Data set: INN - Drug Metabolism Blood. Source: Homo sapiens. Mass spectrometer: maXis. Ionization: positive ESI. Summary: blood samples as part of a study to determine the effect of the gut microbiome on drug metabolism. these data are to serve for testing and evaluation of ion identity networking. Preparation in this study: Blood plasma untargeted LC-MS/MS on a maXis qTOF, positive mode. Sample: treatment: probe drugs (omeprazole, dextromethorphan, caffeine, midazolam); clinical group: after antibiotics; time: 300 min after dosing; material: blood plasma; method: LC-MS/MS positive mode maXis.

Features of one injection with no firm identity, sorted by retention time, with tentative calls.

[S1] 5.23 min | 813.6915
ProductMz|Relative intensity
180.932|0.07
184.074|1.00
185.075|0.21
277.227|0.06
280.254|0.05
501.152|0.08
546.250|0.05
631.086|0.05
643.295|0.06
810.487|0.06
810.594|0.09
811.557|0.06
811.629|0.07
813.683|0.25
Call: Probably SM 42:2;O2, C47H93N2O6P, as [M+H]+.
Fragment ions: 184.074 C5H15NO4P+; 813.683 C47H94N2O6P+ precursor

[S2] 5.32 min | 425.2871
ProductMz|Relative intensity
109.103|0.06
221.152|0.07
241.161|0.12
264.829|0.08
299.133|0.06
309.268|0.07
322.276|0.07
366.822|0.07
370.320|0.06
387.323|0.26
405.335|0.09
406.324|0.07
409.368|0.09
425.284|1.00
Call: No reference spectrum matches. No confident formula. Fragments with one fitting formula: 109.103 C8H13+.

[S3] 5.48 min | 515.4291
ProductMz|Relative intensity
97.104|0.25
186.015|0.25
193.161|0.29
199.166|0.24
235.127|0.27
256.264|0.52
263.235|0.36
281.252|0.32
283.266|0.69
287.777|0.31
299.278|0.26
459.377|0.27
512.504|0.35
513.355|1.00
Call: Composition C30H59O6+; not identified further. This scan alone may not settle the call. Much of the strong signal is not assigned to this ion.

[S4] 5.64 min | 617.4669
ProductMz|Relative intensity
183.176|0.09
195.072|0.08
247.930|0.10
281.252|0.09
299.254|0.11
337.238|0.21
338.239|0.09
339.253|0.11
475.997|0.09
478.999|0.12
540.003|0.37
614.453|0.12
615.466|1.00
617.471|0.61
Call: Tentative composition C36H64NaO6+. What was isolated is the M+2 isotope of that ion.

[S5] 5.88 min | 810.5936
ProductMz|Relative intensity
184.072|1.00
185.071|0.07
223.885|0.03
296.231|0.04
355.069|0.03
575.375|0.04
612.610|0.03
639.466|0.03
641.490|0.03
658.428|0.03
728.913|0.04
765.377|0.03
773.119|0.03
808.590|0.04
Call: A weak lead: PC 38:4, C46H84NO8P, [M+H]+.
Fragment ions: 184.072 C5H15NO4P+

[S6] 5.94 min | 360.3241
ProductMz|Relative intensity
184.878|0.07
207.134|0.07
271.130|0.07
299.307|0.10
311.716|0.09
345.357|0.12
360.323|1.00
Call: Composition C22H43NNaO+; not identified further. This ion alone may not settle the call.

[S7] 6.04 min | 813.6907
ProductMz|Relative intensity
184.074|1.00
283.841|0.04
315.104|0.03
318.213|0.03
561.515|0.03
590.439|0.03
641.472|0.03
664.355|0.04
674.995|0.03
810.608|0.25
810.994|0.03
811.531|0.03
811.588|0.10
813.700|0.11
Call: A weak lead: SM 42:2;O2, C47H93N2O6P, [M+H]+. This scan alone may not settle the call.

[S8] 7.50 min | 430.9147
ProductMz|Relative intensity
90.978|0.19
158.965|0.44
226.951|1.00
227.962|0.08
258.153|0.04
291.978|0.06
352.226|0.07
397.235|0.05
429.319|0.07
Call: Reads as inorganic or metal-containing ion.

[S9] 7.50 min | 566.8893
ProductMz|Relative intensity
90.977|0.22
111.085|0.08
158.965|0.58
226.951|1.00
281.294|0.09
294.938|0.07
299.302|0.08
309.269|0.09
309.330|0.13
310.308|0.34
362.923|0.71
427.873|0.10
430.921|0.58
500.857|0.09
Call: Reads as inorganic or metal-containing ion.

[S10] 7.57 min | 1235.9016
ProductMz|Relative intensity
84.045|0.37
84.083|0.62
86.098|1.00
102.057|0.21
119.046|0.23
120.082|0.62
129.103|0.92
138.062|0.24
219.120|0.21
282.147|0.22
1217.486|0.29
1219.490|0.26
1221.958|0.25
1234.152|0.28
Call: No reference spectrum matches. No confident formula. Fragments with one fitting formula: 102.057 C4H8NO2+, 86.098 C5H12N+, 84.045 C4H6NO+. Often a marker: 86.098 (leucine or isoleucine immonium), 84.045 (glutamate or glutamine fragment); isomers are possible.
